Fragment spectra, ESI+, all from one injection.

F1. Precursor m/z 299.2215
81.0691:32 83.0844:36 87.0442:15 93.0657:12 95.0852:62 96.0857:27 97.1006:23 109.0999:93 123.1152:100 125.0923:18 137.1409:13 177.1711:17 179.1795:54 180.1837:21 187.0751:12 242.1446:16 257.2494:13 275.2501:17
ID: Likely formula C17H30O4 ([M+H]+, ion C17H31O4+). This scan alone may not settle the call. Elutes at 5.0 min.

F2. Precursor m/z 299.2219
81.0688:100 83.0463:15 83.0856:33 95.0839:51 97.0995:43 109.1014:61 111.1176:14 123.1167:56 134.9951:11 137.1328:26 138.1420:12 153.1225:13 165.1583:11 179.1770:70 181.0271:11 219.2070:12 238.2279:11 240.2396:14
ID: Best ion formula, uncertain: C17H31O4+. This scan alone may not settle the call. Elutes at 5.0 min.

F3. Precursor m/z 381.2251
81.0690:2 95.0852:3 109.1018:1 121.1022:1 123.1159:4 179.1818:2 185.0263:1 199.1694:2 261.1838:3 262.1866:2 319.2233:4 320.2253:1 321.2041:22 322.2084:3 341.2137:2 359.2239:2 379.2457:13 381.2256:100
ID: Fragments with one fitting formula: 123.1159 C9H15+, 95.0852 C7H11+, 81.0690 C6H9+. Elutes at 5.1 min.

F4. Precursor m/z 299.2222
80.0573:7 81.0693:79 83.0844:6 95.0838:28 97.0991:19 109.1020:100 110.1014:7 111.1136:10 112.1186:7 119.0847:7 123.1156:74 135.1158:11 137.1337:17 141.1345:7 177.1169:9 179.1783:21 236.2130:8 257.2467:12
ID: Best ion formula, uncertain: C17H31O4+. This scan alone may not settle the call. Elutes at 5.1 min.

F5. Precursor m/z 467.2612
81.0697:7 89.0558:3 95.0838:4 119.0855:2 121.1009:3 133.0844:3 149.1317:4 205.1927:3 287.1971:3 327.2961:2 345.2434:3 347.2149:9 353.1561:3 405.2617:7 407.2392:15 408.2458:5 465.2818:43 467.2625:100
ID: Fragments with one fitting formula: 149.1317 C11H17+, 121.1009 C9H13+, 81.0697 C6H9+. Elutes at 5.1 min.

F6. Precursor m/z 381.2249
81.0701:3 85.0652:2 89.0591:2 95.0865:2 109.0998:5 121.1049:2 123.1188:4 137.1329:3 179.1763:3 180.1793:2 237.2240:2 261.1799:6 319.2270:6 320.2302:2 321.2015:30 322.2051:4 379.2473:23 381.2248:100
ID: Losses from the precursor: C2H4O2 to 321.2015. Best ion formula, uncertain: C19H34NaO6+. This scan alone may not settle the call. Elutes at 5.1 min.

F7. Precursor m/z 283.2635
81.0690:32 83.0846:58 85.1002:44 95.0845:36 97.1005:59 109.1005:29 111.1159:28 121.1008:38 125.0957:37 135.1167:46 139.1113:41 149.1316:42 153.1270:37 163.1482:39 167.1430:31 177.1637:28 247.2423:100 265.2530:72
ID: Composition C18H35O2+; not identified further. Elutes at 5.4 min.

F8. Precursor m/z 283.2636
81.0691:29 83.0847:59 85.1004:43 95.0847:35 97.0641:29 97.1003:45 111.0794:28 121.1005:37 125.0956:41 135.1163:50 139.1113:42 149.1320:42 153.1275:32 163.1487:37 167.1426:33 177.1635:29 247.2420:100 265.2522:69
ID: Losses from the precursor: H2O to 265.2522, 2 H2O to 247.2420. Fragment formulas: 135.1163 C10H15+, 83.0847 C6H11+. Composition C18H35O2+; not identified further. Elutes at 5.4 min.

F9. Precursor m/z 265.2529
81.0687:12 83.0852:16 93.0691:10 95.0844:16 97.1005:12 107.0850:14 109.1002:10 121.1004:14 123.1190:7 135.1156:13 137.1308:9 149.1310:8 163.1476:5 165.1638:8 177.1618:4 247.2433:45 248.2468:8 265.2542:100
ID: Fragments with one fitting formula: 121.1004 C9H13+, 95.0844 C7H11+, 83.0852 C6H11+. Elutes at 5.4 min.

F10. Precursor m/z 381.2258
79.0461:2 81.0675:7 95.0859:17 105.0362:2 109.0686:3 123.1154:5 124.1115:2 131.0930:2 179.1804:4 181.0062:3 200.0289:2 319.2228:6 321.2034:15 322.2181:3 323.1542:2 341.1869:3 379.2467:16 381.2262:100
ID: Losses from the precursor: C2H4O2 to 321.2034. Fragments with one fitting formula: 124.1115 C8H14N+. Elutes at 5.4 min.

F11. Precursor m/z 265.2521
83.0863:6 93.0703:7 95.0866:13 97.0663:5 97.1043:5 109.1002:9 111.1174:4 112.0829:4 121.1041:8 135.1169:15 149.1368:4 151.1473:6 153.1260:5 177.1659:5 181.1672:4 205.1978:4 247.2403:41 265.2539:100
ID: Losses from the precursor: H2O to 247.2403. Fragments with one fitting formula: 151.1473 C11H19+, 109.1002 C8H13+. Elutes at 5.4 min.

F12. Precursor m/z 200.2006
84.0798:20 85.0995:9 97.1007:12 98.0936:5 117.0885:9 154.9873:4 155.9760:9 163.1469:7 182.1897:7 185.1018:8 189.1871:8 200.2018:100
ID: Losses from the precursor: H2O to 182.1897. Fragments with one fitting formula: 97.1007 C7H13+, 84.0798 C5H10N+. Commonly read as 84.0798 (lysine or pipecolate immonium), though other structures fit. Elutes at 5.5 min.

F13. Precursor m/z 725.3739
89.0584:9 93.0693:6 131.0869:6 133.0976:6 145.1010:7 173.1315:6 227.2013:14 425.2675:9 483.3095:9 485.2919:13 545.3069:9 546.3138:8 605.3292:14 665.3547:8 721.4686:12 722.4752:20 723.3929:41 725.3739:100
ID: Losses from the precursor: C6H12O6 to 545.3069. Fragments with one fitting formula: 173.1315 C13H17+, 93.0693 C7H9+. Elutes at 5.5 min.

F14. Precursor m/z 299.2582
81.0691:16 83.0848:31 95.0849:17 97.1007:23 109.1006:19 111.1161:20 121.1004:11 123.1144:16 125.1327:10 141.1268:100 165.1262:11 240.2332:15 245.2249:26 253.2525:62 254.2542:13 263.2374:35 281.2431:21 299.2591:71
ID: Losses from the precursor: CH2O2 to 253.2525, 3 H2O to 245.2249. Fragments with one fitting formula: 141.1268 C9H17O+, 97.1007 C7H13+, 83.0848 C6H11+. Elutes at 5.6 min.

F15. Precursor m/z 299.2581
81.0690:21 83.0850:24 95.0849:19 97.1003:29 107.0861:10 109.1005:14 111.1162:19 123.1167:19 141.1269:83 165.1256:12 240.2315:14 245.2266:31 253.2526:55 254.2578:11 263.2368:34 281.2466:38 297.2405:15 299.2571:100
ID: Losses from the precursor: H2O to 281.2466. Likely formula C18H34O3 ([M+H]+, ion C18H35O3+). Class: Fatty Acyls. Elutes at 5.6 min.
Possible structures for C18H34O3 [M+H]+ (probability): 10-Oxooctadecanoic acid, CCCCCCCCC(=O)CCCCCCCCC(=O)O: 0.26; FA 18:1+1O, CCCCCCCCC1OC1CCCCCCCC(=O)O: 0.05; other: 0.69

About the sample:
Species: Homo sapiens
MS platform: maXis
Extract: 90% ethanol-water
Material: feces (swab extract)
Data set: AMG Veg 500 09222016
Keywords: fecal, American Gut, plant eaters
MassIVE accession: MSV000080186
